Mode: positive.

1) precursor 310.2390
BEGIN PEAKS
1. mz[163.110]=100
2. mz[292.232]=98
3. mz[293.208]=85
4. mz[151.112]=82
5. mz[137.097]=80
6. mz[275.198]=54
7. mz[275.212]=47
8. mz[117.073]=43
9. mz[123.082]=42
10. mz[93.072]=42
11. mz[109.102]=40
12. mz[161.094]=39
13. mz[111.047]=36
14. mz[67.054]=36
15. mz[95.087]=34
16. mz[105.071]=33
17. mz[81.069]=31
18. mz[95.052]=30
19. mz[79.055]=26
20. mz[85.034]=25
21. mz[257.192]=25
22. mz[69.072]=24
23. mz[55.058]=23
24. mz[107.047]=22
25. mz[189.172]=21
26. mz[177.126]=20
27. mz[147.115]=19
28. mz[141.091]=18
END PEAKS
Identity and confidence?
Ion formula probably C18H32NO3+. tR 5.6 min.

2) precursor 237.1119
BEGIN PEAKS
1. mz[163.036]=100
2. mz[149.025]=85 (C8H5O3+ (loss of C5H12O))
3. mz[77.038]=60 (C6H5+)
4. mz[133.026]=29
5. mz[79.056]=26
6. mz[135.044]=23 (C8H7O2+)
7. mz[93.034]=19 (C6H5O+)
8. mz[92.025]=14
9. mz[91.053]=13 (C7H7+)
10. mz[165.078]=12
11. mz[65.043]=12
12. mz[119.087]=11 (C9H11+)
13. mz[116.970]=10
14. mz[105.068]=10
15. mz[95.084]=9 (C7H11+)
16. mz[93.070]=9 (C7H9+)
17. mz[123.114]=8
18. mz[107.082]=8
19. mz[55.055]=7 (C4H7+)
20. mz[189.069]=7
21. mz[81.073]=7
22. mz[105.031]=2
23. mz[41.042]=2
END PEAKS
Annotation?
C13H17O4+; most likely C13H16O4 as [M+H]+. No structure assigned. Estimated probability 0.97. tR 5.7 min.
Ranked candidates for C13H16O4 [M+H]+: Butyl methyl phthalate, CCCCOC(=O)c1ccccc1C(=O)OC: 0.34 | not listed: 0.66

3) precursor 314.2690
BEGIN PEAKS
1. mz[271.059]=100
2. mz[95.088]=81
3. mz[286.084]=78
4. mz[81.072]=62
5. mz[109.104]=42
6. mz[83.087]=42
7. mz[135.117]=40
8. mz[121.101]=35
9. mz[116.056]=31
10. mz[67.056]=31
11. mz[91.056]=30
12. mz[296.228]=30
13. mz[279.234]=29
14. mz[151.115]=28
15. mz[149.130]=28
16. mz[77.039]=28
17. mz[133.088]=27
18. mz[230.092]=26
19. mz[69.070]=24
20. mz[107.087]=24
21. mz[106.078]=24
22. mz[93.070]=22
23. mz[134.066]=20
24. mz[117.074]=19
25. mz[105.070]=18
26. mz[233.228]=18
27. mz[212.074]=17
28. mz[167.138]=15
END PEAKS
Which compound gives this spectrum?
Composition C18H36NO3+; not identified further. Much of the strong signal is not assigned to this ion. tR 5.6 min.

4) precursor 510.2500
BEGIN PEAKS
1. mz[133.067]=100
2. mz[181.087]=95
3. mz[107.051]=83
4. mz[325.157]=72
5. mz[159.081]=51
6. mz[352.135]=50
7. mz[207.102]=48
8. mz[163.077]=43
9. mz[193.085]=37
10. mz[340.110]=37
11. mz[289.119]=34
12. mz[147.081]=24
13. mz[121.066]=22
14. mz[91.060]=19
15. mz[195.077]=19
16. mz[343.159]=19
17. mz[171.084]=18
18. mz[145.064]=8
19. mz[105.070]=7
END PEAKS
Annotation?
Composition C29H36NO7+; not identified further. This scan alone may not settle the call. tR 5.6 min.

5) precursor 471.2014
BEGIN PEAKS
1. mz[339.085]=100 (C19H15O6+)
2. mz[177.056]=32 (C10H9O3+)
3. mz[163.040]=28 (C9H7O3+)
4. mz[395.147]=20 (C23H23O6+ (loss of C3H8O2))
5. mz[175.041]=16
6. mz[309.078]=15 (C18H13O5+)
7. mz[149.060]=10 (C9H9O2+)
8. mz[321.079]=9
9. mz[205.123]=8 (C13H17O2+)
10. mz[471.197]=7 (C26H31O8+ precursor)
11. mz[133.063]=7
12. mz[385.124]=5
13. mz[187.043]=5
14. mz[131.050]=4
15. mz[383.107]=4
16. mz[147.047]=3
17. mz[321.063]=3
18. mz[121.065]=3
19. mz[311.092]=3
20. mz[306.056]=3
21. mz[283.100]=3
22. mz[119.051]=2
23. mz[454.206]=2
24. mz[453.240]=2
25. mz[253.083]=2
26. mz[425.136]=2
27. mz[397.121]=2
28. mz[191.032]=2
END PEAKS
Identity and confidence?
Ion formula probably C26H31O8+. Estimated probability 0.51. tR 5.7 min.

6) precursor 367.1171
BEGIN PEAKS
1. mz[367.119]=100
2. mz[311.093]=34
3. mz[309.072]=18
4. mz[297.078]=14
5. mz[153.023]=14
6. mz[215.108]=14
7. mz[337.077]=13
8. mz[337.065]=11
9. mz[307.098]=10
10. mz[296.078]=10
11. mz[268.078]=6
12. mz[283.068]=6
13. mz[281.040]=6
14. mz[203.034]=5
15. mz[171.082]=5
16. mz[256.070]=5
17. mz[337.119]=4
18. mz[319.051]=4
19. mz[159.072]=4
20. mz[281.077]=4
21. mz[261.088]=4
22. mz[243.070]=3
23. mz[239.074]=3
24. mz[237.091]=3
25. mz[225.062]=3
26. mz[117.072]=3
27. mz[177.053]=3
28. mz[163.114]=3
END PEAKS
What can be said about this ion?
Composition C21H19O6+; not identified further. May be an in-source fragment. tR 5.7 min.

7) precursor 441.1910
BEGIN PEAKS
1. mz[321.112]=100 (C20H17O4+)
2. mz[307.097]=98 (C19H15O4+)
3. mz[367.113]=71
4. mz[137.060]=65 (C8H9O2+)
5. mz[215.068]=55
6. mz[289.087]=40
7. mz[277.085]=31 (C18H13O3+)
8. mz[153.014]=26
9. mz[309.123]=25
10. mz[175.037]=18
11. mz[149.060]=17 (C9H9O2+)
12. mz[332.203]=17
13. mz[307.078]=16
14. mz[261.089]=15 (C18H13O2+)
15. mz[199.074]=13 (C13H11O2+)
16. mz[183.043]=13 (C12H7O2+)
17. mz[109.106]=10
18. mz[357.143]=9
19. mz[349.104]=9
20. mz[153.025]=9
21. mz[250.094]=7
22. mz[175.047]=6
23. mz[135.078]=5
END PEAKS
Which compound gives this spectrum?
Tentatively COc1cc(C2Oc3c(OC)cc(C=CC=O)cc3C2COC(=O)CC(C)C)ccc1O or a related isomer (C25H28O7, [M+H]+). This scan alone may not settle the call. Estimated probability 0.50. tR 5.7 min.
Ranked candidates for C25H28O7 [M+H]+: COc1cc(C2Oc3c(OC)cc(C=CC=O)cc3C2COC(=O)CC(C)C)ccc1O: 0.35 | not listed: 0.65

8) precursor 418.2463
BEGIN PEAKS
1. mz[151.040]=100 (C8H7O3+)
2. mz[201.108]=29
3. mz[329.151]=19
4. mz[111.043]=17 (C6H7O2+)
5. mz[129.054]=12 (C6H9O3+)
6. mz[111.052]=5
7. mz[401.204]=5
8. mz[401.221]=5 (C20H33O8+ (loss of NH3))
9. mz[101.063]=3
END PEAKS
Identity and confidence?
[M+NH4]+ of C20H32O8; probably (AA-BD)2 cylic, O=C1CCCCC(=O)OCCCCOC(=O)CCCCC(=O)OCCCCO1 or a near isomer. This scan alone may not settle the call. Estimated probability 0.74. tR 5.6 min.
Ranked candidates for C20H32O8 [M+NH4]+: (AA-BD)2 cylic, O=C1CCCCC(=O)OCCCCOC(=O)CCCCC(=O)OCCCCO1: 0.34 | not listed: 0.66

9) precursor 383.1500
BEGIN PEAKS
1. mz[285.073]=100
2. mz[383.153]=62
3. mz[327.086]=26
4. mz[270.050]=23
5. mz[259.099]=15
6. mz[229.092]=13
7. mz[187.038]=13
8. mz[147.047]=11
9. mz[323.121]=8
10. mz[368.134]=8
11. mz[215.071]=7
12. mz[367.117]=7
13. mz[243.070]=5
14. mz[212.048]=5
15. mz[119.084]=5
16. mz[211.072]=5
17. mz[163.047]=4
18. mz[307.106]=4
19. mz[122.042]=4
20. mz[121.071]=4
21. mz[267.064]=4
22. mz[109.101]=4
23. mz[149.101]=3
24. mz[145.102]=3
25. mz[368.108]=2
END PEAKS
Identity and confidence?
Ion formula probably C22H23O6+. This scan alone may not settle the call. tR 5.6 min.

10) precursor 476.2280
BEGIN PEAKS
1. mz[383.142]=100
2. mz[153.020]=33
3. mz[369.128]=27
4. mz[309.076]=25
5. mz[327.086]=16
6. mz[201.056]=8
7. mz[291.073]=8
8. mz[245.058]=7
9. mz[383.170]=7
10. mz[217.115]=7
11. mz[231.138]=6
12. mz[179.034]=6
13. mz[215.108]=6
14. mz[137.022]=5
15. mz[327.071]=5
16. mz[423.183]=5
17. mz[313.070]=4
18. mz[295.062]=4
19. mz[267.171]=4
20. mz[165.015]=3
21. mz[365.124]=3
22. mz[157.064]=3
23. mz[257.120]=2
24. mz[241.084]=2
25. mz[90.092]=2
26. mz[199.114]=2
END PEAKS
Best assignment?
Ion formula probably C23H35NNaO8+. This ion alone may not settle the call. Much of the strong signal is not assigned to this ion. tR 5.7 min.

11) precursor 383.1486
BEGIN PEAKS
1. mz[383.147]=100 (C22H23O6+ precursor)
2. mz[309.074]=95 (C18H13O5+ (loss of C4H10O))
3. mz[153.019]=92 (C7H5O4+)
4. mz[297.077]=67 (C17H13O5+ (loss of C5H10O))
5. mz[327.090]=39 (C18H15O6+ (loss of C4H8))
6. mz[241.086]=32 (C15H13O3+)
7. mz[368.125]=30
8. mz[281.082]=28 (C17H13O4+)
9. mz[291.064]=25
10. mz[201.055]=24 (C12H9O3+)
11. mz[179.037]=22
12. mz[225.063]=21
13. mz[157.063]=19
14. mz[285.077]=16 (C16H13O5+ (loss of C6H10O))
15. mz[175.078]=12
16. mz[173.054]=11
17. mz[285.089]=9
18. mz[91.058]=9
19. mz[121.066]=8 (C8H9O+)
20. mz[203.038]=8
21. mz[183.069]=8
22. mz[165.011]=7
23. mz[311.059]=7
24. mz[133.105]=6
25. mz[276.083]=6
26. mz[109.024]=6
27. mz[173.068]=5
28. mz[74.099]=5
END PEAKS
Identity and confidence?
C22H23O6+; most likely C22H22O6 as [M+H]+. No structure assigned. Estimated probability 0.82. tR 5.7 min.

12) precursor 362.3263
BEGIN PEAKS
1. mz[362.326]=100 (C20H44NO4+ precursor)
2. mz[300.290]=49 (C18H38NO2+ (loss of C2H6O2))
3. mz[256.263]=19 (C16H34NO+)
4. mz[146.117]=5 (C7H16NO2+)
5. mz[344.322]=4
6. mz[212.238]=4 (C14H30N+)
7. mz[70.067]=3 (C4H8N+)
8. mz[132.102]=3 (C6H14NO2+)
9. mz[345.159]=2
10. mz[344.307]=2
11. mz[88.077]=2
12. mz[86.099]=2
13. mz[102.094]=1
14. mz[57.071]=1
END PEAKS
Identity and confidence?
Tentatively CCCCCCCCCCCCN(CCOCCO)CCOCCO or a related isomer (C20H43NO4, [M+H]+). Likely class: Organonitrogen compounds. Estimated probability 0.55. tR 5.7 min.
Ranked candidates for C20H43NO4 [M+H]+: CCCCCCCCCCCCN(CCOCCO)CCOCCO: 0.55 | not listed: 0.45

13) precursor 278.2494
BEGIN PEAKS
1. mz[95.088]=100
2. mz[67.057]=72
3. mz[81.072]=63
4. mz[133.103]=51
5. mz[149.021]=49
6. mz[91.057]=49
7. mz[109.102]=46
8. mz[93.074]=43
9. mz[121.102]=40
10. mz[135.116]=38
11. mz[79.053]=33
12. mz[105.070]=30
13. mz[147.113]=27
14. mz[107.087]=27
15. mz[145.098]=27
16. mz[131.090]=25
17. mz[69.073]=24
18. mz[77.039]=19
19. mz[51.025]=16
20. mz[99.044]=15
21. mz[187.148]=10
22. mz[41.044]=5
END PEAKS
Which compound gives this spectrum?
Ion formula probably C18H32NO+. This scan alone may not settle the call. Much of the strong signal is not assigned to this ion. tR 5.6 min.

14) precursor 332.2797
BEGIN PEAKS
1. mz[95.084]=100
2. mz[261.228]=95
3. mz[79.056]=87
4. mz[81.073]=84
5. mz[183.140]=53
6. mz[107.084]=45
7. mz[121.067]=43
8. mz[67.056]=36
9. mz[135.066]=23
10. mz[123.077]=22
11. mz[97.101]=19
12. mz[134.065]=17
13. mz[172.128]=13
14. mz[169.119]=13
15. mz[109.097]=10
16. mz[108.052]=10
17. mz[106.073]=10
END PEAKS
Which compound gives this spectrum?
Ion formula probably C18H38NO4+. This scan alone may not settle the call. tR 5.7 min.

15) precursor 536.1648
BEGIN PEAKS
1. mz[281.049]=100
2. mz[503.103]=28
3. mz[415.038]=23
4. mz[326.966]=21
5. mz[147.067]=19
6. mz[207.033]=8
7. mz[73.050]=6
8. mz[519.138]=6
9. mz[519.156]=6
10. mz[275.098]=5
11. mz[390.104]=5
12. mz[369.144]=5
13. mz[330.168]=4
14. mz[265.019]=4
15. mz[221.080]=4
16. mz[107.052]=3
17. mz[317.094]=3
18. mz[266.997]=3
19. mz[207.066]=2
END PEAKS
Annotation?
Reads as siloxane background ion. Estimated probability 0.95. tR 5.7 min.

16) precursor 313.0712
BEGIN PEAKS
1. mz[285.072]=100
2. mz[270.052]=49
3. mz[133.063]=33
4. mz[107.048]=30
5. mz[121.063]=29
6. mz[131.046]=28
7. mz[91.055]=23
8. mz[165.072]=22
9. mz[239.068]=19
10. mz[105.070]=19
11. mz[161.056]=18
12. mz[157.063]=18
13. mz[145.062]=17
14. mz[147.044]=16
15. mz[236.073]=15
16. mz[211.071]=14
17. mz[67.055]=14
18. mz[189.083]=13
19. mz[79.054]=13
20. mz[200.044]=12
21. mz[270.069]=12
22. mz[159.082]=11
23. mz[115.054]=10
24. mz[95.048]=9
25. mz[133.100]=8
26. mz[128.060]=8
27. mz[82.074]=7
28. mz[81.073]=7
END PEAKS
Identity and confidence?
Ion formula probably C17H13O6+. This scan alone may not settle the call. tR 5.6 min.

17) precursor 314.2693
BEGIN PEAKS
1. mz[279.227]=100
2. mz[81.070]=69 (C6H9+)
3. mz[95.085]=57 (C7H11+)
4. mz[91.055]=53 (C7H7+)
5. mz[79.056]=43 (C6H7+)
6. mz[93.068]=42
7. mz[121.102]=42 (C9H13+)
8. mz[261.223]=39 (C18H29O+ (loss of 2 H2O + NH3))
9. mz[286.088]=27
10. mz[135.117]=26 (C10H15+)
11. mz[123.121]=22
12. mz[145.097]=22
13. mz[80.050]=22
14. mz[314.268]=21 (C18H36NO3+ precursor)
15. mz[107.086]=21 (C8H11+)
16. mz[139.074]=19
17. mz[109.101]=17 (C8H13+)
18. mz[190.100]=17
19. mz[105.069]=16 (C8H9+)
20. mz[173.121]=16
21. mz[121.030]=13
22. mz[97.102]=12 (C7H13+)
23. mz[93.079]=12
24. mz[83.051]=11 (C5H7O+)
25. mz[83.085]=11 (C6H11+)
26. mz[45.036]=11
27. mz[67.061]=10
28. mz[132.086]=9
END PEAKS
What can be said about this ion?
Composition C18H36NO3+; not identified further. Estimated probability 1.00. tR 5.7 min.

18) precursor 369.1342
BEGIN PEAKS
1. mz[369.134]=100 (C21H21O6+ precursor)
2. mz[313.071]=21 (C17H13O6+ (loss of C4H8))
3. mz[285.076]=20 (C16H13O5+ (loss of C5H8O))
4. mz[301.072]=16 (C16H13O6+ (loss of C5H8))
5. mz[270.052]=8
6. mz[259.061]=7 (C14H11O5+)
7. mz[231.066]=7 (C13H11O4+)
8. mz[255.067]=5 (C15H11O4+)
9. mz[271.059]=4 (C15H11O5+ (loss of C6H10O))
10. mz[243.068]=4 (C14H11O4+)
11. mz[199.039]=4 (C12H7O3+)
12. mz[339.082]=3
13. mz[299.132]=3
14. mz[137.023]=3 (C7H5O3+)
15. mz[298.046]=3
16. mz[215.069]=3 (C13H11O3+)
17. mz[213.053]=3 (C13H9O3+)
18. mz[197.058]=3
19. mz[283.062]=3 (C16H11O5+ (loss of C5H10O))
20. mz[111.083]=3
21. mz[171.043]=2 (C11H7O2+)
22. mz[257.083]=2 (C15H13O4+)
23. mz[227.070]=2 (C14H11O3+)
24. mz[123.045]=2 (C7H7O2+)
25. mz[245.080]=2 (C14H13O4+)
26. mz[201.055]=2 (C12H9O3+)
27. mz[313.147]=2 (C19H21O4+ (loss of C2O2))
28. mz[227.032]=2
END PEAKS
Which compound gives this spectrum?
Tentatively Glycycoumarin, COc1c(CC=C(C)C)c(O)cc2oc(=O)c(-c3ccc(O)cc3O)cc12 or a related isomer (C21H20O6, [M+H]+). Estimated probability 0.62. tR 5.7 min.
Ranked candidates for C21H20O6 [M+H]+: Glycycoumarin, COc1c(CC=C(C)C)c(O)cc2oc(=O)c(-c3ccc(O)cc3O)cc12: 0.24 | Isoglycycoumarin, COc1c2c(cc3oc(=O)c(-c4ccc(O)cc4O)cc13)OC(C)(C)CC2: 0.09 | COc1cc2oc(=O)c(-c3ccc(O)cc3O)cc2c(O)c1CC=C(C)C: 0.03 | not listed: 0.64

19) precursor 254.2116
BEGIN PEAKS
1. mz[81.071]=100 (C6H9+)
2. mz[109.102]=80 (C8H13+)
3. mz[121.101]=69 (C9H13+)
4. mz[79.058]=62
5. mz[107.084]=58
6. mz[119.086]=57 (C9H11+)
7. mz[105.073]=46
8. mz[95.088]=34
9. mz[67.055]=31 (C5H7+)
10. mz[93.070]=30 (C7H9+)
11. mz[201.170]=20
12. mz[67.062]=17
13. mz[131.083]=16
14. mz[91.056]=13
15. mz[83.049]=13 (C5H7O+)
16. mz[237.193]=11
17. mz[83.088]=6
18. mz[55.058]=5
END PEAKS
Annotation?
Composition C15H28NO2+; not identified further. This scan alone may not settle the call. Estimated probability 0.93. tR 5.6 min.

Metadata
Source given for the study: unidentified soil organisms
Acquired on: TripleTOF 5600
Sample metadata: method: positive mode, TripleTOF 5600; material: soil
Dataset: Nitrogen deposition soil samples
MassIVE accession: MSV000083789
